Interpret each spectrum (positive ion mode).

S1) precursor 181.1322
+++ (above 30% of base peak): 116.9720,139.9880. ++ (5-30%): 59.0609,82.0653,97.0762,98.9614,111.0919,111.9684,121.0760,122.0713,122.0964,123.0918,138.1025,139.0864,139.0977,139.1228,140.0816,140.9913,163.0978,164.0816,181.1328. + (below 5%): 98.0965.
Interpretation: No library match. No formula scored well. Small ions: 139.1228 C8H15N2+, 139.0977 C6H11N4+, 138.1025 C7H12N3+, 123.0918 C7H11N2+, 122.0964 C8H12N+, 122.0713 C6H8N3+, 121.0760 C7H9N2+, 111.0919 C6H11N2+, 97.0762 C5H9N2+, 82.0653 C5H8N+, 59.0609 C2H7N2+. It comes off at 462 s.

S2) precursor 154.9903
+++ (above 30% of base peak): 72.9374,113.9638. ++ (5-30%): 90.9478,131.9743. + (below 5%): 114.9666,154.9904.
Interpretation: Reads as inorganic or metal-containing ion. Confidence 0.80. It comes off at 464 s.

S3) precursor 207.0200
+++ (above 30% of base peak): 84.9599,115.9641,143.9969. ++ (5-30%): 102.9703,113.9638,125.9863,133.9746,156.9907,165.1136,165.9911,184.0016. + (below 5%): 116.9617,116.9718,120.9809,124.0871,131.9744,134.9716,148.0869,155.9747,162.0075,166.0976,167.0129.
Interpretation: Reads as inorganic or metal-containing ion. Confidence 0.80. It comes off at 465 s.

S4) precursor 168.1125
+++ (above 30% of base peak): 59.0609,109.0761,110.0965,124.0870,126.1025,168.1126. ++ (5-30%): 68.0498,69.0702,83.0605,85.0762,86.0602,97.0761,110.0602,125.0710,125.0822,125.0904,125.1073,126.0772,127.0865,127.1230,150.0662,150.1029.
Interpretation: C8H14N3O+; most likely C8H13N3O as [M+H]+. No structure assigned. Confidence 0.84. It comes off at 462 s.
Peaks:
59.0609 C2H7N2+
68.0498 C4H6N+
69.0702 C5H9+
83.0605 C4H7N2+
85.0762 C4H9N2+
86.0602 C4H8NO+
97.0761 C5H9N2+
109.0761 C6H9N2+
110.0602 C6H8NO+
110.0965 C7H12N+
124.0870 C6H10N3+
125.0710 C6H9N2O+
125.1073 C7H13N2+
126.1025 C6H12N3+
127.0865 C6H11N2O+
150.1029 C8H12N3+
168.1126 precursor

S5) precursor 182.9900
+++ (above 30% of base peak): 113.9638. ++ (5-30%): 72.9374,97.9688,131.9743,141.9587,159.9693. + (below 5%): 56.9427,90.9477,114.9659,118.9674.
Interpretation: Reads as inorganic or metal-containing ion. Confidence 0.80. It comes off at 464 s.

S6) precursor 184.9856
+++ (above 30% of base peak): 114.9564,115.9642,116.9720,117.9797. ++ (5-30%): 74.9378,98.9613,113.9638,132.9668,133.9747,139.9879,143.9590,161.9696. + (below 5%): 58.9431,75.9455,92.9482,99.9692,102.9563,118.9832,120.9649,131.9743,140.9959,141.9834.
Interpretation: Reads as inorganic or metal-containing ion. Confidence 0.80. It comes off at 463 s.

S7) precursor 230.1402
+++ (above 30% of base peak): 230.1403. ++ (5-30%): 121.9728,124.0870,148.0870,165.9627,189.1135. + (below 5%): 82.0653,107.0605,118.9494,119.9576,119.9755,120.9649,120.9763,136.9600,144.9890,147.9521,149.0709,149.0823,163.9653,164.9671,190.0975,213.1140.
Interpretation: The ion is C12H16N5+. This scan alone may not settle the call. It comes off at 464 s.

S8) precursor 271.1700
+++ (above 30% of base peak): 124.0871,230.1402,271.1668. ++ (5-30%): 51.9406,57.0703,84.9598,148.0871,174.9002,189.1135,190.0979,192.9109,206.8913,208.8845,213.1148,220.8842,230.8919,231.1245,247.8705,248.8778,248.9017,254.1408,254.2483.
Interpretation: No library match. No formula scored well. Small ions: 57.0703 C4H9+. It comes off at 464 s.

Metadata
Sample origin: Rattus norvegicus
MS platform: Q Exactive
Preparation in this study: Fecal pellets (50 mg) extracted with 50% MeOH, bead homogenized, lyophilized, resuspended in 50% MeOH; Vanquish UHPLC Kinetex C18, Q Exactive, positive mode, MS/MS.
Material: feces
Title: ONR RatStudy
Tags: Sleep Deprivation
